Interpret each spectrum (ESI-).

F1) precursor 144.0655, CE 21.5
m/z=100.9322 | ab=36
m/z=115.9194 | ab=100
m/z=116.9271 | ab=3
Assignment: Likely inorganic or metal-containing ion. Eluted at 20.2 min.

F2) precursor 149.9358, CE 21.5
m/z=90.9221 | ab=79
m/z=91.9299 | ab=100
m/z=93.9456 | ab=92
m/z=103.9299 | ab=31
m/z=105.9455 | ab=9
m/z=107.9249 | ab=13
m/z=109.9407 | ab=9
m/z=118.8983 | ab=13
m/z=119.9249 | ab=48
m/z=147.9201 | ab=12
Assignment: Likely inorganic or metal-containing ion. Eluted at 20.3 min.

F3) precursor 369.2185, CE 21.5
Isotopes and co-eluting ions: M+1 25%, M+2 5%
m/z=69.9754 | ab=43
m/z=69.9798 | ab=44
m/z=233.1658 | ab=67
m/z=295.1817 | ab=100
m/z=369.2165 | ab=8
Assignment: Best ion formula, uncertain: C22H29N2O3-. A better scan would help confirm this. Eluted at 20.2 min.

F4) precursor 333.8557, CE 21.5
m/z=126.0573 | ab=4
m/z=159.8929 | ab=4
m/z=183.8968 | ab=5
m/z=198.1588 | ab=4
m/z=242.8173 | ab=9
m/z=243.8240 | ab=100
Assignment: Likely inorganic or metal-containing ion. A better scan would help confirm this. Eluted at 20.1 min.

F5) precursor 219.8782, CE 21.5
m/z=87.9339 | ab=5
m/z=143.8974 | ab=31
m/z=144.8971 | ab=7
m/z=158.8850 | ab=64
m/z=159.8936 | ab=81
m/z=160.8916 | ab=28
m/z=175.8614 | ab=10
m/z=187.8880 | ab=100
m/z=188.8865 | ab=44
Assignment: Likely inorganic or metal-containing ion. Eluted at 20.2 min.

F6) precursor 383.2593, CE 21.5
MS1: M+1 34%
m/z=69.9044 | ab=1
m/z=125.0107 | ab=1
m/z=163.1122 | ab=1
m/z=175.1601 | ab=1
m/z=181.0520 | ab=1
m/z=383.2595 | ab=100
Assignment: Best ion formula, uncertain: C25H35O3-. Eluted at 20.2 min.

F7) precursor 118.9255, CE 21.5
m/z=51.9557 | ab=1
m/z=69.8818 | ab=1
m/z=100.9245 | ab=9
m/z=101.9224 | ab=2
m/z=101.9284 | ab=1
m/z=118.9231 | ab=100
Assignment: Likely inorganic or metal-containing ion. A better scan would help confirm this. The spectrum may be mixed. Eluted at 20.2 min.

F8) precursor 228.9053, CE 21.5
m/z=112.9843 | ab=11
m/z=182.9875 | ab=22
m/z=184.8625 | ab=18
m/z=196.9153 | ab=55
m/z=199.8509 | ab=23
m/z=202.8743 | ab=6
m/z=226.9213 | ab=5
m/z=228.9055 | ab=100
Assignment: Likely inorganic or metal-containing ion. The spectrum may be mixed. Eluted at 20.2 min.

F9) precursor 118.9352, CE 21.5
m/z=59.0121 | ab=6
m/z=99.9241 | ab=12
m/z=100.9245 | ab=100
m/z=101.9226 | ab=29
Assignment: Likely inorganic or metal-containing ion. A better scan would help confirm this. The spectrum may be mixed. Eluted at 20.1 min.

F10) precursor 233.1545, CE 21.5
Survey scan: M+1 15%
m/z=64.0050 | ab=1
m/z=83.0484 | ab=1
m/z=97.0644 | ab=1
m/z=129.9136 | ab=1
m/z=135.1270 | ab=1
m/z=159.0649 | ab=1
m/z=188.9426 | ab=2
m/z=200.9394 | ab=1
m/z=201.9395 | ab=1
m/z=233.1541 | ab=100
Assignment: Likely inorganic or metal-containing ion. A better scan would help confirm this. Eluted at 20.2 min.

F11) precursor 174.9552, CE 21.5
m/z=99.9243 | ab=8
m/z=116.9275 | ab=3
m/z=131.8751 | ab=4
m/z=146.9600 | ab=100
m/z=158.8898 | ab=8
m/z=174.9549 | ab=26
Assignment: Likely inorganic or metal-containing ion. A better scan would help confirm this. Eluted at 20.2 min.

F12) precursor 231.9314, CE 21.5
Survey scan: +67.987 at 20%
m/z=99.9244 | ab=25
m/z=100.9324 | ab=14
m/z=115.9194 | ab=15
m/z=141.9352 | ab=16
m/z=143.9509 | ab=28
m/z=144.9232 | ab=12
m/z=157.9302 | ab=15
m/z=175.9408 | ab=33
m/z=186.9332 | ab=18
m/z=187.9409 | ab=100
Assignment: Likely inorganic or metal-containing ion. Eluted at 20.3 min.

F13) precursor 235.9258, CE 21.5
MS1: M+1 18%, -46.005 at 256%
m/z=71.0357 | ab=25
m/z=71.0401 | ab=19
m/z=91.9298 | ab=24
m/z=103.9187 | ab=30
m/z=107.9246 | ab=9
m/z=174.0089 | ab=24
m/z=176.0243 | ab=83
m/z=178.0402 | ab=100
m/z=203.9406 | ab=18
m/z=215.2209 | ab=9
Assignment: Likely inorganic or metal-containing ion. Eluted at 20.2 min.

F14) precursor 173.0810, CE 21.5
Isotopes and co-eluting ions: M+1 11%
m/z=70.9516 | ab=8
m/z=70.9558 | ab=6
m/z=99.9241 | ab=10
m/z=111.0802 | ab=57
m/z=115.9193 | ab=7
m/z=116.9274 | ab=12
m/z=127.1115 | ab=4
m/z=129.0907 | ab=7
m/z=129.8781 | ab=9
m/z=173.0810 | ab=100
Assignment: Likely inorganic or metal-containing ion. A better scan would help confirm this. Eluted at 20.2 min.

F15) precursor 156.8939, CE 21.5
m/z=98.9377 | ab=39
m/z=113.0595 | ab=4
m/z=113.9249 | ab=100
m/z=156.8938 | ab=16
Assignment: Likely inorganic or metal-containing ion. The spectrum may be mixed. Eluted at 20.1 min.

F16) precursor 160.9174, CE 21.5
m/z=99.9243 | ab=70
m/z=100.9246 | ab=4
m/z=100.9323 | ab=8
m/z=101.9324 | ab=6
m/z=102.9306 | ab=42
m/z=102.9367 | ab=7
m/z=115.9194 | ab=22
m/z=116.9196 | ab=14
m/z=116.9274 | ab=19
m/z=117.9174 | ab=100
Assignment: Likely inorganic or metal-containing ion. The spectrum may be mixed. Eluted at 20.2 min.

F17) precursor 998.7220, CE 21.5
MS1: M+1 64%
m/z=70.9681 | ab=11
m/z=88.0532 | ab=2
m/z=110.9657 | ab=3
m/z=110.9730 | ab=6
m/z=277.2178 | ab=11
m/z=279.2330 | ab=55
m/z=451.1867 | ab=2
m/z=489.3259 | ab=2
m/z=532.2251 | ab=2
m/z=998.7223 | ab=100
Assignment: Fragment formulas: 279.2330 C18H31O2-, 277.2178 C18H29O2-. Likely formula C59H102NO9P ([M-H]-, ion C59H101NO9P-). Class: Glycerophospholipids. Eluted at 20.2 min.
Chance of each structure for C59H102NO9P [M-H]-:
- CCC=CCC=CCC=CCCCCCCCC(=O)OC(COC(=O)CCCCCCCC=CCC=CCCCCC)COP(=O)(O)OCCNC(=O)CCCCCCCC=CCC=CCCCCC, p=0.30
- other, p=0.70

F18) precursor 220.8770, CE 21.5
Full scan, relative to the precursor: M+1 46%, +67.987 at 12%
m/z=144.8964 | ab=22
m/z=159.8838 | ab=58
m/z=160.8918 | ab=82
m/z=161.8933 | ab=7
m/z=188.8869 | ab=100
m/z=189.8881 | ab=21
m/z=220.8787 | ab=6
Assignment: Likely inorganic or metal-containing ion. Eluted at 20.2 min.

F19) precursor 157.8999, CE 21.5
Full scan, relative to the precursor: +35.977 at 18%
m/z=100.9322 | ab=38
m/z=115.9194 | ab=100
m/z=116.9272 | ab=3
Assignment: Likely inorganic or metal-containing ion. Eluted at 20.2 min.

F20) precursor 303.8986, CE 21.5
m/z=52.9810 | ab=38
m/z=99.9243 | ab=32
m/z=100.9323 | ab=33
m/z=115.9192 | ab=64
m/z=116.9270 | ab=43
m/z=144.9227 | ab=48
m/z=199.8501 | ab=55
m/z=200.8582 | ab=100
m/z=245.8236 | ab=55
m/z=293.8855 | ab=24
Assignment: Likely inorganic or metal-containing ion. Eluted at 20.1 min.

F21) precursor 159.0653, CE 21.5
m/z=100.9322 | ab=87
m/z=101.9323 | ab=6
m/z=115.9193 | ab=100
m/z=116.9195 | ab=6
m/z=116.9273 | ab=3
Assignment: Likely inorganic or metal-containing ion. The spectrum may be mixed. Eluted at 20.2 min.

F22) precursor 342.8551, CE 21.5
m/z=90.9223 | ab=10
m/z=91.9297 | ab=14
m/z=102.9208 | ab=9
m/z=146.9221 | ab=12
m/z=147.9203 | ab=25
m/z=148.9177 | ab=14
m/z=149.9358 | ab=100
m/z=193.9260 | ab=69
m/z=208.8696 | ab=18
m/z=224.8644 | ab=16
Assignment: Likely inorganic or metal-containing ion. Eluted at 20.2 min.

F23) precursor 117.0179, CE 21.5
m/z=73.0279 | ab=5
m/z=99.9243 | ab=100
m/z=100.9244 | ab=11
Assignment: Likely inorganic or metal-containing ion. A better scan would help confirm this. The spectrum may be mixed. Eluted at 20.2 min.

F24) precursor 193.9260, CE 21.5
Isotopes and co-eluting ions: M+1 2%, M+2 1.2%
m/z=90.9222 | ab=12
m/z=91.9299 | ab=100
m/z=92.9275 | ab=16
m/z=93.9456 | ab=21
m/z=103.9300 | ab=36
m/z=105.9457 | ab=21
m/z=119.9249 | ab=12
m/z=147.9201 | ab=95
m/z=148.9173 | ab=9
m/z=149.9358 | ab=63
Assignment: Likely inorganic or metal-containing ion. Eluted at 20.1 min.

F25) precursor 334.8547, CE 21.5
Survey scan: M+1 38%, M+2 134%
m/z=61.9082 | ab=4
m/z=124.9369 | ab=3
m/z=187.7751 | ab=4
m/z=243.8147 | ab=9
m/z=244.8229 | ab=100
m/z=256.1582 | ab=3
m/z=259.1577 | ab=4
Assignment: Likely inorganic or metal-containing ion. A better scan would help confirm this. Eluted at 20.1 min.

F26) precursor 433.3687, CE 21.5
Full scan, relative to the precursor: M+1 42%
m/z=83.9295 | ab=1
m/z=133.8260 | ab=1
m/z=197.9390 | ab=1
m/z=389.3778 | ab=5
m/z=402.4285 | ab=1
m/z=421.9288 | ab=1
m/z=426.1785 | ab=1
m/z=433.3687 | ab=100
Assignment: Mass differences fit CO2 to 389.3778. Best ion formula, uncertain: C28H49O3-. Eluted at 20.2 min.

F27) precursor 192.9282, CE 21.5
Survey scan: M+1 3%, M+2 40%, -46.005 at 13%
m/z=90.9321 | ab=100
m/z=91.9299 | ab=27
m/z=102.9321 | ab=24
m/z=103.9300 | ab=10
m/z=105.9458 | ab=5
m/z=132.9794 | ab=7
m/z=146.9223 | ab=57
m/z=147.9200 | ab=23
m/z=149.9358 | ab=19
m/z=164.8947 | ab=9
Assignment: Likely inorganic or metal-containing ion. Eluted at 20.1 min.

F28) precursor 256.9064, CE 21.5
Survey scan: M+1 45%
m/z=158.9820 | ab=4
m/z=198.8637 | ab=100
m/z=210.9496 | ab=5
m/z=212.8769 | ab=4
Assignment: Likely inorganic or metal-containing ion. Eluted at 20.1 min.

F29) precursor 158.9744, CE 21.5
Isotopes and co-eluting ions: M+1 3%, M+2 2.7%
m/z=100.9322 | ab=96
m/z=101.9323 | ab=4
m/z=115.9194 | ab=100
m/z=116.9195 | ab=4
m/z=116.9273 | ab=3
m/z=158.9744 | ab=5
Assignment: Likely inorganic or metal-containing ion. Eluted at 20.2 min.

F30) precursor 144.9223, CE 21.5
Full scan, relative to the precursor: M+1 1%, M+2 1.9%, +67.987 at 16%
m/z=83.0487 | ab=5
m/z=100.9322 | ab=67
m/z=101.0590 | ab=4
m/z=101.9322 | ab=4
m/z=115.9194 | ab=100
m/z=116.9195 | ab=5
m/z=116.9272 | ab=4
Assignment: Likely inorganic or metal-containing ion. Eluted at 20.1 min.

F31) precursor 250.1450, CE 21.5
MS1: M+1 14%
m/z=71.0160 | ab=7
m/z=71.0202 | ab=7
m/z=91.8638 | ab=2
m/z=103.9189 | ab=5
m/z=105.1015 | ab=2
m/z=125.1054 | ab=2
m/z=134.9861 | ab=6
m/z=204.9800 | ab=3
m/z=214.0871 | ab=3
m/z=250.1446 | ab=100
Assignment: Likely inorganic or metal-containing ion. A better scan would help confirm this. Eluted at 20.2 min.

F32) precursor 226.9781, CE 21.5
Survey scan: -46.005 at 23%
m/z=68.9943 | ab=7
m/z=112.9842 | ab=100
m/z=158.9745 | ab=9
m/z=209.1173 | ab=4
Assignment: Likely inorganic or metal-containing ion. A better scan would help confirm this. Eluted at 20.2 min.

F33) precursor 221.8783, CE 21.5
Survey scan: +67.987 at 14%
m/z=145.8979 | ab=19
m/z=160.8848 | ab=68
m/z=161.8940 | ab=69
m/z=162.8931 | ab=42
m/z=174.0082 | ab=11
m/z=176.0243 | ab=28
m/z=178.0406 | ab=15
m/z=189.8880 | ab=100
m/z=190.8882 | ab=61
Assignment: Likely inorganic or metal-containing ion. Eluted at 20.2 min.

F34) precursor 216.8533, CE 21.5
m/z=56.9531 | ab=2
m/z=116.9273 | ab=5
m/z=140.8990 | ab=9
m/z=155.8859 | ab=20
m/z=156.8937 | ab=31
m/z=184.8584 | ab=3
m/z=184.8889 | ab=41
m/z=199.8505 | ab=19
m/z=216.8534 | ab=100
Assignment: Likely inorganic or metal-containing ion. The spectrum may be mixed. Eluted at 20.2 min.

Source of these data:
Species: Solanum lycopersicum
Mass spectrometer: Thermo Q Exactive Plus Orbitrap
Study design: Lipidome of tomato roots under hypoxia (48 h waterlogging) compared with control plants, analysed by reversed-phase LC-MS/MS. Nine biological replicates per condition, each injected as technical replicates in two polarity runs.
Strain: Moneymaker
Treatment: hypoxia (48 h waterlogging)
Extract: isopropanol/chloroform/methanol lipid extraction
Method: C30 reversed phase, negative mode
Material: roots
Data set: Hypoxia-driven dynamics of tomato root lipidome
